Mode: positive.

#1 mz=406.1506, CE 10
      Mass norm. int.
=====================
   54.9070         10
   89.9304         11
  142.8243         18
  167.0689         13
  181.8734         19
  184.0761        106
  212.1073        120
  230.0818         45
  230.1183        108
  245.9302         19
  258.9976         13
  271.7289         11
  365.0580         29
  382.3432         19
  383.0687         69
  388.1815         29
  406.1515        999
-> Mass differences fit C6H8O6 to 230.1183. Formula candidates: C20H24NO8+, score 0.57. Under C20H24NO8+: assigned ions: 230.1183 C14H16NO2+, 230.0818 C13H12NO3+, 212.1073 C14H14NO+, 184.0761 C12H10NO+.

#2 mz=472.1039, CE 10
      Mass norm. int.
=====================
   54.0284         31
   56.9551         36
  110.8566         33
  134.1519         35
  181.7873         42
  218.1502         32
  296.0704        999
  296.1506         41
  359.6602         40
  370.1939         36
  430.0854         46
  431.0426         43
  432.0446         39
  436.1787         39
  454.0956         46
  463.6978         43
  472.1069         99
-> Formula candidates: C26H18NO8+, score 0.12.

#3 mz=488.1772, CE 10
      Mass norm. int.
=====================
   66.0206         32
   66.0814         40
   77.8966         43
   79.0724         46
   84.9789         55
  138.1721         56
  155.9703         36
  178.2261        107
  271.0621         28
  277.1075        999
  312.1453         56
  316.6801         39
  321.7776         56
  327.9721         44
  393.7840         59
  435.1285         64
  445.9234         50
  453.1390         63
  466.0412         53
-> Ion C21H30NO12+, likely [M+NH4]+ of C21H26O12; structure open. This scan alone may not settle the call. Estimated probability 0.91.
Peak formulas, by exact mass: m/z 277.1075 C15H17O5+; m/z 312.1453 C15H22NO6+; m/z 435.1285 C21H23O10+; m/z 453.1390 C21H25O11+

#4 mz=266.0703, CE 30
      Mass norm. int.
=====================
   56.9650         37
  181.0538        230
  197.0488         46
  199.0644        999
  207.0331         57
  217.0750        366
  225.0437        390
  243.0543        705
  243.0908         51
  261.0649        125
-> Likely metal adduct ion. Estimated probability 0.73.

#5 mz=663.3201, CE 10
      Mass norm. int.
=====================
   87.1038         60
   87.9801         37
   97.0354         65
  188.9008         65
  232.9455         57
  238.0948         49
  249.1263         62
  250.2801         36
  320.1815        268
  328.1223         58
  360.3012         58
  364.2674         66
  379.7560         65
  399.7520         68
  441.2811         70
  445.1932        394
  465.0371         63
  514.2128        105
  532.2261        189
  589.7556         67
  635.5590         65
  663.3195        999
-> Ion C27H47N6O13+, likely [M+H]+ of C27H46N6O13; structure open. This scan alone may not settle the call. Estimated probability 0.84.
Peak formulas, by exact mass: m/z 249.1263 C16H15N3+•; m/z 320.1815 C13H26N3O6+; m/z 360.3012 C22H38N3O+; m/z 441.2811 C19H41N2O9+; m/z 514.2128 C18H34N4O13+•; m/z 532.2261 C21H34N5O11+; m/z 663.3195 precursor

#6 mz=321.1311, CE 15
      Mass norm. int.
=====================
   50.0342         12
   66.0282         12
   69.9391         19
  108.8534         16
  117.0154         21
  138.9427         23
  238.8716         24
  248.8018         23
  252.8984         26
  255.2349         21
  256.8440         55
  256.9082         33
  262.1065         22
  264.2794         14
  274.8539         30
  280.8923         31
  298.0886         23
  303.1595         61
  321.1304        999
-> Ion formula C12H26KO7+; adduct and structure open. Another ion of the same compound would help confirm this.

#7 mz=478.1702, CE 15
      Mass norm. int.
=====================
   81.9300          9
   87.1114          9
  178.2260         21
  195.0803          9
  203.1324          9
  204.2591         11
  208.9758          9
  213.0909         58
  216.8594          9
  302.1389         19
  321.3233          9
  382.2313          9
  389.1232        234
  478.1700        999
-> Formula candidates: C23H28NO10+, score 0.12.

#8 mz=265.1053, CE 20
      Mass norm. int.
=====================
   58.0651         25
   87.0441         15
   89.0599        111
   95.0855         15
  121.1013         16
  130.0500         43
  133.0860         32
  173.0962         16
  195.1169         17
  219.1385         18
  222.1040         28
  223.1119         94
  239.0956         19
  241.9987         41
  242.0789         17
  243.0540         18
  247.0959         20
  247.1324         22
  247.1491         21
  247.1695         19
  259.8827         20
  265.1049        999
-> Mass differences fit H2O to 247.0959. Small ions: 133.0860 C6H13O3+, 130.0500 C5H8NO3+, 121.1013 C9H13+, 95.0855 C7H11+, 89.0599 C4H9O2+, 87.0441 C4H7O2+, 58.0651 C3H8N+.

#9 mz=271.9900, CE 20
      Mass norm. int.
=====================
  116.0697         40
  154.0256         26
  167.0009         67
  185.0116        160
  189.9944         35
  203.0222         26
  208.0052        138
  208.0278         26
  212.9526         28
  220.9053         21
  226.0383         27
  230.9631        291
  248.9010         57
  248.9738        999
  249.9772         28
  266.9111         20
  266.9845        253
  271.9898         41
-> Likely metal adduct ion. Estimated probability 0.60.

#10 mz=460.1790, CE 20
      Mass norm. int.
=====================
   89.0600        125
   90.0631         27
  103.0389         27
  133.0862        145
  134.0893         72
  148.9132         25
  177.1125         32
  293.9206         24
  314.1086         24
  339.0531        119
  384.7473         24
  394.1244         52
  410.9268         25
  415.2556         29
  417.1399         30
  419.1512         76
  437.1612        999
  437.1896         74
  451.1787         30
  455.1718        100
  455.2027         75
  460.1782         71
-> Small ions: 133.0862 C6H13O3+, 89.0600 C4H9O2+.

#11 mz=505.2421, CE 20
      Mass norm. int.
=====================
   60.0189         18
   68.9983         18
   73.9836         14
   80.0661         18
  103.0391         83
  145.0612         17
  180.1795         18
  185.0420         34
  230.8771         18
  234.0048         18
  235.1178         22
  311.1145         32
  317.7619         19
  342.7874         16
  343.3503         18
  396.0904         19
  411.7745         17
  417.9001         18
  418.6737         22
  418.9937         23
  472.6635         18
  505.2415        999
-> Small ions: 145.0612 C5H9N2O3+, 103.0391 C4H7O3+.

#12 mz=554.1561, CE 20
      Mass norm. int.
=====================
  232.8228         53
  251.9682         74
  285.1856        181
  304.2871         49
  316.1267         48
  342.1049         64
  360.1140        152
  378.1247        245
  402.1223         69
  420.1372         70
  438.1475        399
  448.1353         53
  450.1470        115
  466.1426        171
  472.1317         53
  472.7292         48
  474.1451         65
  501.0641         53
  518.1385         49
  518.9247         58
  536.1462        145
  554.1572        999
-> Mass differences fit H2O to 536.1462, C6H8O6 to 378.1247.

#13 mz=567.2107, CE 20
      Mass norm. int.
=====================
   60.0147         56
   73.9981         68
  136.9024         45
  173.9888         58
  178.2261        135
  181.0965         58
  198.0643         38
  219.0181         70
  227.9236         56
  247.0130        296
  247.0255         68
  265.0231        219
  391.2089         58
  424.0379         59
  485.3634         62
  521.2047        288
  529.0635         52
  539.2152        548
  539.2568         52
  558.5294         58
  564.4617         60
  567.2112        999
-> Mass differences fit CO to 539.2152, CH2O2 to 521.2047.

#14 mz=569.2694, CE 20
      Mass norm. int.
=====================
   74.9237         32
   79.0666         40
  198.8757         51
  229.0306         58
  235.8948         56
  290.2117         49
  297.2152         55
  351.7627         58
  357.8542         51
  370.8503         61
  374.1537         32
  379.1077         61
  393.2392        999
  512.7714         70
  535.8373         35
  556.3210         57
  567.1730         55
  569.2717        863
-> Best ion formula, uncertain: C27H41N2O11+. This scan alone may not settle the call. Estimated probability 0.73.
Peak formulas, by exact mass: m/z 229.0306 C4H9N2O9+; m/z 290.2117 C18H28NO2+; m/z 393.2392 C21H33N2O5+; m/z 569.2717 precursor

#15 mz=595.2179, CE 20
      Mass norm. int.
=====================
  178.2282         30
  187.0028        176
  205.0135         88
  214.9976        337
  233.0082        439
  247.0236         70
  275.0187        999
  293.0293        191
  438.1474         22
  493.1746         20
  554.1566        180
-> Formula candidates: C32H35O11+, score 0.87. The first would be C32H34O11 as [M+H]+. Under C32H35O11+: peaks explained: 293.0293 C13H9O8+, 275.0187 C13H7O7+, 247.0236 C12H7O6+.

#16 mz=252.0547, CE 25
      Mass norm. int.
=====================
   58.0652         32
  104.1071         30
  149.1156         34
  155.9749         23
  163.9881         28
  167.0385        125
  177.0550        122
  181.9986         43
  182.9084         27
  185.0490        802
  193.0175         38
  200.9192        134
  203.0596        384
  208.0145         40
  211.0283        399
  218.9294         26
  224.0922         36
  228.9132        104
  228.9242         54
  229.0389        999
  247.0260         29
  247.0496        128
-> Likely metal adduct ion. Estimated probability 0.63.

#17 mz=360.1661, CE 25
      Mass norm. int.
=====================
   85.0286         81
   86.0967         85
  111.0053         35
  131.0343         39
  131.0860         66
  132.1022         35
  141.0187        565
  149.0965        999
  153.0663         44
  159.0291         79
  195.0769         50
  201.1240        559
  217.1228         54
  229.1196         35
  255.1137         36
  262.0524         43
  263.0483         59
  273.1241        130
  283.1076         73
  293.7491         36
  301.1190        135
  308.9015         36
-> Ion C16H26NO8+, likely [M+NH4]+ of C16H22O8; structure open. Estimated probability 0.79.
Peak formulas, by exact mass: m/z 85.0286 C4H5O2+; m/z 131.0860 C10H11+; m/z 141.0187 C6H5O4+; m/z 149.0965 C10H13O+; m/z 159.0291 C6H7O5+; m/z 217.1228 C14H17O2+

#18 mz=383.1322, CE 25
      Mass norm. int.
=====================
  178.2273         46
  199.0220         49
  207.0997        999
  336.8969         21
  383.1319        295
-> Ion C16H24NaO9+, likely [M+Na]+ of C16H24O9; structure open. This scan alone may not settle the call. Estimated probability 0.86.
Peak formulas, by exact mass: m/z 199.0220 C6H8NaO6+; m/z 207.0997 C10H16NaO3+; m/z 383.1319 precursor

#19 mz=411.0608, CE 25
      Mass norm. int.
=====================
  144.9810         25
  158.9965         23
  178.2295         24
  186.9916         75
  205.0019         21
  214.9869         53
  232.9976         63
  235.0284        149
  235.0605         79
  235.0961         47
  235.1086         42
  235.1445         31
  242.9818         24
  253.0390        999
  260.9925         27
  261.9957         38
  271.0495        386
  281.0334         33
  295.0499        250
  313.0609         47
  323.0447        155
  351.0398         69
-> Mass differences fit C6H8O6 to 235.0284. Formula candidates: C15H15N4O8S+, score 0.53. The first would be C15H14N4O8S as [M+H]+. Under C15H15N4O8S+: peaks explained: 351.0398 C13H11N4O6S+, 323.0447 C12H11N4O5S+, 313.0609 C11H13N4O5S+, 295.0499 C11H11N4O4S+, 271.0495 C9H11N4O4S+, 235.1086 C12H15N2O3+, 235.0961 C13H15O4+, 235.0605 C12H11O5+, 232.9976 C5H5N4O5S+.

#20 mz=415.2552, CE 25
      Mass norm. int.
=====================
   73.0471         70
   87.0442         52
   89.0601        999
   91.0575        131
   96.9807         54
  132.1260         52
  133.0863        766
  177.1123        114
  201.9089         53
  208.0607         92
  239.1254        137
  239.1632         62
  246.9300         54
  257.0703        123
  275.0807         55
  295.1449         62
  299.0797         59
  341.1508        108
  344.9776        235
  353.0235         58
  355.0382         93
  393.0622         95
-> Tentatively Nonaethylene glycol, OCCOCCOCCOCCOCCOCCOCCOCCOCCO (C18H38O10, [M+H]+). Estimated probability 0.63.
Peak formulas, by exact mass: m/z 87.0442 C4H7O2+; m/z 89.0601 C4H9O2+; m/z 133.0863 C6H13O3+; m/z 177.1123 C8H17O4+

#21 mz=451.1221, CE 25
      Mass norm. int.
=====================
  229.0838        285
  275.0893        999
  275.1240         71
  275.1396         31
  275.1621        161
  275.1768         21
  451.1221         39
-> Ion C19H24NaO11+, likely [M+Na]+ of C19H24O11; structure open. Estimated probability 0.72.
Candidates for C19H24O11 [M+Na]+, with the chance of each: 0.05 CC(C)=CCc1c(OC2OC(C(=O)O)C(O)C(O)C2O)cc(O)c(CC(=O)O)c1O; 0.05 CC(C)=CCc1c(O)cc(OC2OC(C(=O)O)C(O)C(O)C2O)c(CC(=O)O)c1O; 0.90 not listed
Peak formulas, by exact mass: m/z 229.0838 C12H14NaO3+; m/z 275.0893 C13H16NaO5+; m/z 451.1221 precursor

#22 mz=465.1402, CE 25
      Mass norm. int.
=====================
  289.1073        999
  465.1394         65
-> Mass differences fit C6H8O6 to 289.1073. Formula candidates: C22H25O11+, score 0.49.

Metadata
Study organism: Homo sapiens
Data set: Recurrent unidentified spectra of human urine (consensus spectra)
